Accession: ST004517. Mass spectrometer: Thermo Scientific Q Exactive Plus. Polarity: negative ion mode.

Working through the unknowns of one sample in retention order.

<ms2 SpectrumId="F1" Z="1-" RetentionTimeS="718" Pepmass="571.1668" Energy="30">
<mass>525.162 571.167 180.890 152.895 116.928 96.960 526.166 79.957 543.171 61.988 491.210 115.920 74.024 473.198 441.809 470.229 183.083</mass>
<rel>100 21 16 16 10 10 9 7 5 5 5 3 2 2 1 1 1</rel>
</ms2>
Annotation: Precursor loses CH2O2 to 525.162. Candidate ion formulas, none certain: C30H27N4O6S- (66% of fragment height).

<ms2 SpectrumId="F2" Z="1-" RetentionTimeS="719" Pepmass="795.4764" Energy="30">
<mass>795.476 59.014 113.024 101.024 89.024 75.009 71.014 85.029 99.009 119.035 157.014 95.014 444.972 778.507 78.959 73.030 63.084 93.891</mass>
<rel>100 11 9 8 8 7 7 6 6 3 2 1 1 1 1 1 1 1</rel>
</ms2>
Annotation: No confident match or formula.

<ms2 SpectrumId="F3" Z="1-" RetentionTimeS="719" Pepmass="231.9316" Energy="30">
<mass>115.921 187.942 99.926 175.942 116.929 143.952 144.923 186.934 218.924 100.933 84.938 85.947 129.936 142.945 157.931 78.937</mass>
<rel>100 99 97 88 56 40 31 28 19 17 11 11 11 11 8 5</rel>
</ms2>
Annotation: Reads as inorganic or metal-containing ion. Estimated probability 0.80.

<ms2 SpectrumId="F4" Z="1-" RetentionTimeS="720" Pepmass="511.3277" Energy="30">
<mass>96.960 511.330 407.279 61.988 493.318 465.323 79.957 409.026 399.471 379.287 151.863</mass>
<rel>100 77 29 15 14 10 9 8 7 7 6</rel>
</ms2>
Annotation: Tentative composition C28H47O8-. This scan alone may not settle the call.

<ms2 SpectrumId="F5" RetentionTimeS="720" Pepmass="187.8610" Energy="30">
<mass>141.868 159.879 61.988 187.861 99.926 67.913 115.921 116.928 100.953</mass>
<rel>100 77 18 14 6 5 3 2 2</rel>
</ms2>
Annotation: Reads as inorganic or metal-containing ion. Estimated probability 0.80.

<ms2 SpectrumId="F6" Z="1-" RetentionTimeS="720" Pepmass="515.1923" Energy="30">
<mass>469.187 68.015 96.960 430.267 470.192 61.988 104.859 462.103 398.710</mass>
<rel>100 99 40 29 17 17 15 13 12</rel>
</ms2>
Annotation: Tentative composition C27H31O10-.

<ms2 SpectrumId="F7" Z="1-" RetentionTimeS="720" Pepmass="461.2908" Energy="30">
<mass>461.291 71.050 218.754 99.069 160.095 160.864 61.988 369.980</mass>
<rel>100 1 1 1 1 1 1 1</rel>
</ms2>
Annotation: Tentative composition C27H41O6-. This scan alone may not settle the call.

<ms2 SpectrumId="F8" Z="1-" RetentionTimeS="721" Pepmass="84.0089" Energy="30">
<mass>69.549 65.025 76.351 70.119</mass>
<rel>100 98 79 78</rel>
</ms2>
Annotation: Tentative composition C3H2NO2-. This scan alone may not settle the call. Much of the strong signal is not assigned to this ion.

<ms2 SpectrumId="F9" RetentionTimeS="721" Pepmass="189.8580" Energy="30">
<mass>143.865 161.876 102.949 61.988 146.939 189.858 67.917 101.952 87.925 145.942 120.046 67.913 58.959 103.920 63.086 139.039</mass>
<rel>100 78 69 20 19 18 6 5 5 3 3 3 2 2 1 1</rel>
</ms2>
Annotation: Reads as inorganic or metal-containing ion. Estimated probability 0.80.

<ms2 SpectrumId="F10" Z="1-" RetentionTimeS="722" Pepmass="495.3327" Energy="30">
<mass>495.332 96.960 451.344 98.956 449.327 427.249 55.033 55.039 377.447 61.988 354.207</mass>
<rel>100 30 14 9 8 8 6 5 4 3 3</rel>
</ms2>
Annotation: Tentative composition C28H47O7-.

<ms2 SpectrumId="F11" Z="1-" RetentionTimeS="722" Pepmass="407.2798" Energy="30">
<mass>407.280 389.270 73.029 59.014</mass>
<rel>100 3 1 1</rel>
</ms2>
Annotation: Tentative composition C24H39O5-. Estimated probability 0.78.
Peak assignments: 59.014 C2H3O2- | 73.029 C3H5O2- | 389.270 C24H37O4- loss of H2O | 407.280 C24H39O5- (precursor)

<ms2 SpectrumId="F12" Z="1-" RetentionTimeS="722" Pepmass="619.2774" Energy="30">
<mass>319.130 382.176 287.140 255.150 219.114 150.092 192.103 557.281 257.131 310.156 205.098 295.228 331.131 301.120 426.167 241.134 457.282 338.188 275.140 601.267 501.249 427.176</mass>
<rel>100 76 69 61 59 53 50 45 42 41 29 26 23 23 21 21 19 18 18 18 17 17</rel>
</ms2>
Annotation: Precursor loses H2O to 601.267.

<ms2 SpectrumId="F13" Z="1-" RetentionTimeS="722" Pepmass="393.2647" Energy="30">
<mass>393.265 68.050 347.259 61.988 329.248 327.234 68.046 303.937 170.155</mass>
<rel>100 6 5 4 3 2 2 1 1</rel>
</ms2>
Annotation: Tentative composition C23H37O5-.

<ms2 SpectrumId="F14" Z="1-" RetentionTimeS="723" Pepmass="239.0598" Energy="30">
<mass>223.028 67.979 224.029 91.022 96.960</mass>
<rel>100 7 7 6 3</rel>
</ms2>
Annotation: Candidate ion formulas, none certain: C8H15O6S- (73% of fragment height). The first would be C8H16O6S as [M-H]-. Assuming C8H15O6S-: fragment formulas: 223.028 C7H11O6S-, 91.022 C3H7OS-.

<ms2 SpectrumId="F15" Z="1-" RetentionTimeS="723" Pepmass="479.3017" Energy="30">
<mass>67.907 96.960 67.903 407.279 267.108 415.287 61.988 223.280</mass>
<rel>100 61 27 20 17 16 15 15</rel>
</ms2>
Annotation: The ion is C27H43O7-. This scan alone may not settle the call. Much of the strong signal is not assigned to this ion.

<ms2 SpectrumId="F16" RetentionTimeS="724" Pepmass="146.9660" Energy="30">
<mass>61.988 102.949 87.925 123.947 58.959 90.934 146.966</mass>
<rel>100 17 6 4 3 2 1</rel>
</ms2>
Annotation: Reads as inorganic or metal-containing ion. This scan alone may not settle the call. Estimated probability 0.78.

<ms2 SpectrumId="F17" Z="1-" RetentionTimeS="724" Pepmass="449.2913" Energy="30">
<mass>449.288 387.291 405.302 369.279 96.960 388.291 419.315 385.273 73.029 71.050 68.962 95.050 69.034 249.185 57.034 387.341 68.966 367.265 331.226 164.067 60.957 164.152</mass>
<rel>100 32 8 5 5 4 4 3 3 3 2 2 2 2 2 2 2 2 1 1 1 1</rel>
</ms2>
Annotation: Precursor loses CO2 to 405.302. Candidate ion formulas, none certain: C26H41O6- (59% of fragment height). The first would be C26H42O6 as [M-H]-. Assuming C26H41O6-: peaks explained: 405.302 C25H41O4-, 387.291 C25H39O3-, 369.279 C25H37O2-, 367.265 C25H35O2-, 249.185 C16H25O2-, 95.050 C6H7O-, 73.029 C3H5O2-, 71.050 C4H7O-, 69.034 C4H5O-, 57.034 C3H5O-.

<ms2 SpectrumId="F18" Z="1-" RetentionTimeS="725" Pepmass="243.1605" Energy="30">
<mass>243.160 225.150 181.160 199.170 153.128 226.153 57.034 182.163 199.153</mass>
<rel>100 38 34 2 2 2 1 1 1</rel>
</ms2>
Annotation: Likely Brassylic acid, O=C(O)CCCCCCCCCCCC(=O)O or a close isomer (C13H24O4, [M-H]-). Estimated probability 0.86.
Ranked candidates for C13H24O4 [M-H]-: Brassylic acid, O=C(O)CCCCCCCCCCCC(=O)O: 86% | other: 14%
Peak assignments: 153.128 C10H17O- loss of C3H6O3 | 181.160 C12H21O- loss of CH2O3 | 199.170 C12H23O2- loss of CO2 | 225.150 C13H21O3- loss of H2O | 243.160 C13H23O4- (precursor)

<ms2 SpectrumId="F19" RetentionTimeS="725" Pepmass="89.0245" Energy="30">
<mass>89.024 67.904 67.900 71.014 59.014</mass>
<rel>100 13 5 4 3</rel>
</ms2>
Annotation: The ion is C3H5O3-.

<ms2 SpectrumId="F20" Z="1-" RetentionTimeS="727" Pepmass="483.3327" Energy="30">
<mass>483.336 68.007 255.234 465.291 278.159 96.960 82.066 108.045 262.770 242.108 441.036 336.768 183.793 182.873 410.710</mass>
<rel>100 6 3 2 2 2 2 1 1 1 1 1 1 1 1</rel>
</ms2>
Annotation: Unassigned.

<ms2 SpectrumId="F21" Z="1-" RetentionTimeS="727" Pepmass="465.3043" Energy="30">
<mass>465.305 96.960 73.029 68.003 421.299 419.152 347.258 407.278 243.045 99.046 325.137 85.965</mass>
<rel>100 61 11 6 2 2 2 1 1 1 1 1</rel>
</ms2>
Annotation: Likely cholesterol sulfate, CC(C)CCCC(C)C1CCC2C3CC=C4CC(OS(=O)(=O)O)CCC4(C)C3CCC12C or a close isomer (C27H46O4S, [M-H]-). Estimated probability 0.81.
Ranked candidates for C27H46O4S [M-H]-: cholesterol sulfate, CC(C)CCCC(C)C1CCC2C3CC=C4CC(OS(=O)(=O)O)CCC4(C)C3CCC12C: 41% | CC(CCC(C)(C)C)C1CCC2C3CC=C4CC(OS(=O)(=O)O)CCC4(C)C3CCC12C: 4% | CC(C)CCCC(C)C1CC2C3CC=C4CC(OS(=O)(=O)O)CCC4(C)C3CCC2(C)C1: 3% | CC(C)CCCC(C)C1CCC2C3CC=C4CCCC(OS(=O)(=O)O)C4(C)C3CCC12C: 3% | other: 49%
Peak assignments: 73.029 C3H5O2- | 96.960 HO4S- | 465.305 C27H45O4S- (precursor)

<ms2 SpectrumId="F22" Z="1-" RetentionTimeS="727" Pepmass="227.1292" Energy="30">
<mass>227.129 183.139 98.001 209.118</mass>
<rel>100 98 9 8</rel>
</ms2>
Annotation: Likely formula C12H20O4 ([M-H]-, ion C12H19O4-). Estimated probability 0.97.
Peak assignments: 183.139 C11H19O2- loss of CO2 | 209.118 C12H17O3- loss of H2O | 227.129 C12H19O4- (precursor)
